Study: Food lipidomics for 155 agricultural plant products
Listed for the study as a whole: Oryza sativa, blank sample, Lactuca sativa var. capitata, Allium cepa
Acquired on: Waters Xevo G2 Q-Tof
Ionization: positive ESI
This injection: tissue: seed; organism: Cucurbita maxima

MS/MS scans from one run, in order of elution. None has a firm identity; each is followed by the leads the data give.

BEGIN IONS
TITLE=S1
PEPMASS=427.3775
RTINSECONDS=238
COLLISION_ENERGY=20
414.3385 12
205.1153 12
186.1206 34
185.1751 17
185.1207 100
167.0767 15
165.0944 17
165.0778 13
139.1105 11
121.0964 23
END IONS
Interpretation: Best ion formula, uncertain: C26H51O4+. Some main peaks are unassigned, so the spectrum may be mixed.

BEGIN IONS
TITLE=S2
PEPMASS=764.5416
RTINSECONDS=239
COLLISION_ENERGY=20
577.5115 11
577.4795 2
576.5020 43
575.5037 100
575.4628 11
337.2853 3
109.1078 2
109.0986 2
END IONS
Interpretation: Best ion formula, uncertain: C40H79NO10P+. Likely class: Glycerophospholipids.

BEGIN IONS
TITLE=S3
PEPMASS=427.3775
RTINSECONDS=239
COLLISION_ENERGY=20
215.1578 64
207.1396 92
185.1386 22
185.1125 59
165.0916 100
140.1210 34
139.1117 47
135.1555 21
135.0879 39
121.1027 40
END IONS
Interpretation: Best ion formula, uncertain: C26H51O4+. Some main peaks are unassigned, so the spectrum may be mixed.

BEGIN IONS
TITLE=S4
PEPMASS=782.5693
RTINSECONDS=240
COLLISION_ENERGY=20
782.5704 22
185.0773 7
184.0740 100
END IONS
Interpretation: C44H81NO8P+; most likely C44H80NO8P as [M+H]+. No structure assigned. Likely class: Glycerophospholipids.

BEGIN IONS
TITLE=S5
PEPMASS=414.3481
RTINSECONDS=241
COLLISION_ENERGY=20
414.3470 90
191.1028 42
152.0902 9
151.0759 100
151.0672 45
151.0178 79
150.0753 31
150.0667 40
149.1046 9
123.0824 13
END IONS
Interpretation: Formula candidates: C24H49NO2P+ 0.09.

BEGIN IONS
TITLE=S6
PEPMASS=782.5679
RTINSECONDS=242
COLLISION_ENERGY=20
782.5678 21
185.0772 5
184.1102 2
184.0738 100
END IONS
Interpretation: C44H81NO8P+; most likely C44H80NO8P as [M+H]+. No structure assigned. Likely class: Glycerophospholipids.

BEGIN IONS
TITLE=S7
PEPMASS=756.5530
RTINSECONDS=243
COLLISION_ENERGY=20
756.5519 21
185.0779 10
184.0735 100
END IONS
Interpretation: C42H79NO8P+; most likely C42H78NO8P as [M+H]+. No structure assigned. Likely class: Glycerophospholipids.

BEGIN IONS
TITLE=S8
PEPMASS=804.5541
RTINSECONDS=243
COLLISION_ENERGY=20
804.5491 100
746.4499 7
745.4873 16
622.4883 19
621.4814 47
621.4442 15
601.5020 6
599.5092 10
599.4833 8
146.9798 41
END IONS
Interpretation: Losses from the precursor: C3H9N to 745.4873. Probably PC 36:4, C44H80NO8P, as [M+Na]+. Another ion of the same compound would help confirm this.

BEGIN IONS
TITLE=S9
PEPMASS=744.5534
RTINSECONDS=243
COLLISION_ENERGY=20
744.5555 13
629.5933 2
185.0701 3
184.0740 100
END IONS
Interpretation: Best ion formula, uncertain: C41H79NO8P+. Likely class: Glycerophospholipids.

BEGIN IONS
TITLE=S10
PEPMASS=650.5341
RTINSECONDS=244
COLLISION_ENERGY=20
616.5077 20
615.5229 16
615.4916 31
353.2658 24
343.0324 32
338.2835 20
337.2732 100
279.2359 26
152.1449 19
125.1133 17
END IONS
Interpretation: Best ion formula, uncertain: C39H72NO6+.

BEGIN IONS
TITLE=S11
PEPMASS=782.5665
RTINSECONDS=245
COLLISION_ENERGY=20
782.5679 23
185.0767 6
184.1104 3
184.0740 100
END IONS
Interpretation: C44H81NO8P+; most likely C44H80NO8P as [M+H]+. No structure assigned. Likely class: Glycerophospholipids.

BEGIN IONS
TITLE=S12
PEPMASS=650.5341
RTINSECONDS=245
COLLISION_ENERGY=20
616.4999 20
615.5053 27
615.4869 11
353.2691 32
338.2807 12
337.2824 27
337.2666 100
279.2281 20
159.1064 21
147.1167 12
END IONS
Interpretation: Best ion formula, uncertain: C39H72NO6+. This scan alone may not settle the call. Some main peaks are unassigned, so the spectrum may be mixed.

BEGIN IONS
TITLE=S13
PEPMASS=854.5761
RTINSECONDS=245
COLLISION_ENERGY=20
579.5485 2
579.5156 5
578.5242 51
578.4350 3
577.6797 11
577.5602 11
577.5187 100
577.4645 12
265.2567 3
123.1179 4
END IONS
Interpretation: Best ion formula, uncertain: C43H85NO13P+. Likely class: Glycerophospholipids.

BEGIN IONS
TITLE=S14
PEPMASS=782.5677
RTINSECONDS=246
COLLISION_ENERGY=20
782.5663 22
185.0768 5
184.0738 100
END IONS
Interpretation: C44H81NO8P+; most likely C44H80NO8P as [M+H]+. No structure assigned.

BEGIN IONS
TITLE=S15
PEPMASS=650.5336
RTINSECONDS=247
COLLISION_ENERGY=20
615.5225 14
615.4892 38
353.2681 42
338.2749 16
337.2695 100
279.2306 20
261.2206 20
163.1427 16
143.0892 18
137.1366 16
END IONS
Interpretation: Best ion formula, uncertain: C39H72NO6+. This scan alone may not settle the call. Some main peaks are unassigned, so the spectrum may be mixed.

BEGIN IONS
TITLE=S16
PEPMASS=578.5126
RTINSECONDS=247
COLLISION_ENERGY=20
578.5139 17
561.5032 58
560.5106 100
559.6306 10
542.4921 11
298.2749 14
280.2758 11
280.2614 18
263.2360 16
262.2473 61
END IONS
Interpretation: Losses from the precursor: 2 H2O to 542.4921. Best ion formula, uncertain: C36H68NO4+.

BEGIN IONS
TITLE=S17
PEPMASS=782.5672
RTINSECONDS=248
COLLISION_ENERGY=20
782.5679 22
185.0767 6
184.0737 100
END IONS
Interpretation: C44H81NO8P+; most likely C44H80NO8P as [M+H]+. No structure assigned. Likely class: Glycerophospholipids.

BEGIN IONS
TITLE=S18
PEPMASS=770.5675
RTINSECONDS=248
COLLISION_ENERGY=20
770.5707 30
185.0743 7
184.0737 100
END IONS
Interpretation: C43H81NO8P+; most likely C43H80NO8P as [M+H]+. No structure assigned. Likely class: Glycerophospholipids.

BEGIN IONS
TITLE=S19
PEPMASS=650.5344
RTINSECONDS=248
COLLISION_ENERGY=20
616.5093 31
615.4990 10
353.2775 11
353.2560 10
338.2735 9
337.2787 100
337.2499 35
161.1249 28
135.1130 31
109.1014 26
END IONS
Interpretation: Losses from the precursor: H2O + NH3 to 615.4990. Best ion formula, uncertain: C39H72NO6+.

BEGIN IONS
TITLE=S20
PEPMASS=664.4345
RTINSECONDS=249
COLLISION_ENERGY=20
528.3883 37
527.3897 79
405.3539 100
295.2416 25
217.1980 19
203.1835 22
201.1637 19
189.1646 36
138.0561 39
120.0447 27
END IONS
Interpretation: C44H58NO4+; most likely C44H57NO4 as [M+H]+. No structure assigned.
Chance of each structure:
Zucchini factor B, CC1(COC(=O)c2ccccc2)CCC2(C)CCC3(C)C4=CCC5C(C)(CCC(OC(=O)c6ccc(N)cc6)C5(C)C)C4=CCC3(C)C2C1 as [M+H]+, p=0.50
7-Epizucchini factor A, CC1(COC(=O)c2ccccc2)CCC2(C)CCC3(C)C4=C(CCC3(C)C2C1)C1(C)CCC(OC(=O)c2ccc(N)cc2)C(C)(C)C1CC4O as [M+H-H2O]+, p=0.05
something else, p=0.45

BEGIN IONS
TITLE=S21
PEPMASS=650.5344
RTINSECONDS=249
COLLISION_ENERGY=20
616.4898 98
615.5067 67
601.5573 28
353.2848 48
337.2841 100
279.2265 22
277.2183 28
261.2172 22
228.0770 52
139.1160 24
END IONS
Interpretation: Best ion formula, uncertain: C39H72NO6+. This scan alone may not settle the call.

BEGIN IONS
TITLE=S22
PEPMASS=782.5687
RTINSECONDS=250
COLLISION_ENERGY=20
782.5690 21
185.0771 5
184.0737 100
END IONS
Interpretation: C44H81NO8P+; most likely C44H80NO8P as [M+H]+. No structure assigned. Likely class: Glycerophospholipids.

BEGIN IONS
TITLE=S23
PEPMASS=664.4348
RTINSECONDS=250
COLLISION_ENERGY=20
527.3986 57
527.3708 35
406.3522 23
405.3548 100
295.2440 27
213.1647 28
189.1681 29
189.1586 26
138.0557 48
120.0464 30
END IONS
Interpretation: C44H58NO4+; most likely C44H57NO4 as [M+H]+. No structure assigned. This scan alone may not settle the call.
Chance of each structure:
Zucchini factor B, CC1(COC(=O)c2ccccc2)CCC2(C)CCC3(C)C4=CCC5C(C)(CCC(OC(=O)c6ccc(N)cc6)C5(C)C)C4=CCC3(C)C2C1 as [M+H]+, p=0.40
7-Epizucchini factor A, CC1(COC(=O)c2ccccc2)CCC2(C)CCC3(C)C4=C(CCC3(C)C2C1)C1(C)CCC(OC(=O)c2ccc(N)cc2)C(C)(C)C1CC4O as [M+H-H2O]+, p=0.04
something else, p=0.56

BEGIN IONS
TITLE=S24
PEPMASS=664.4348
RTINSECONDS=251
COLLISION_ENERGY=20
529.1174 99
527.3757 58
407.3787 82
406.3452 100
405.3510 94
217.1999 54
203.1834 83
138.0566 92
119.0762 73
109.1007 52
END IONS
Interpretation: Best ion formula, uncertain: C44H58NO4+. This scan alone may not settle the call. Some main peaks are unassigned, so the spectrum may be mixed.

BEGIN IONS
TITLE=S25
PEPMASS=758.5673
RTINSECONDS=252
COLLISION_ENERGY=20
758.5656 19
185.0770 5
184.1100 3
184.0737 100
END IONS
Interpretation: A weak lead: PC 34:2, C42H80NO8P, [M+H]+.

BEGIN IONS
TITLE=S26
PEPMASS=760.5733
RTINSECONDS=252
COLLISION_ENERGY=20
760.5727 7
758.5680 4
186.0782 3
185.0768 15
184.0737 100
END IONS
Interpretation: Probably PC 34:2, C42H80NO8P, as [M+H]+. What was isolated is the M+2 isotope of that ion.

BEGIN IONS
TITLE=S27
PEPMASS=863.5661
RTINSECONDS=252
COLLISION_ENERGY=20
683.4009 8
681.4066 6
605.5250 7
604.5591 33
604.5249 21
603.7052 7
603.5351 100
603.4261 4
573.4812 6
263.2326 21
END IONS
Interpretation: Best ion formula, uncertain: C45H84O13P+.

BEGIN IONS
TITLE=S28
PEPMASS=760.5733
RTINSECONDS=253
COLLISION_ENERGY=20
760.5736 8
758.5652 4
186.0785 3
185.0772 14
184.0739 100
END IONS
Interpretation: Probably PC 34:2, C42H80NO8P, as [M+H]+. What was isolated is the M+2 isotope of that ion.

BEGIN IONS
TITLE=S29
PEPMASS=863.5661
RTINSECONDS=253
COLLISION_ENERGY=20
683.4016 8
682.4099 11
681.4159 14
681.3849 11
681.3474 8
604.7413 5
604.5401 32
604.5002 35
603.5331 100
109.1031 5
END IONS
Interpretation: Best ion formula, uncertain: C45H84O13P+.

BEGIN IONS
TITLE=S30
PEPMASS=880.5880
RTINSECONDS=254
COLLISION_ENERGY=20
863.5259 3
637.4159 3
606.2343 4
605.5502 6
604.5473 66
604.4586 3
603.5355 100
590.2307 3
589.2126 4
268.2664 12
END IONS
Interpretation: Best ion formula, uncertain: C45H87NO13P+. Likely class: Glycerophospholipids.
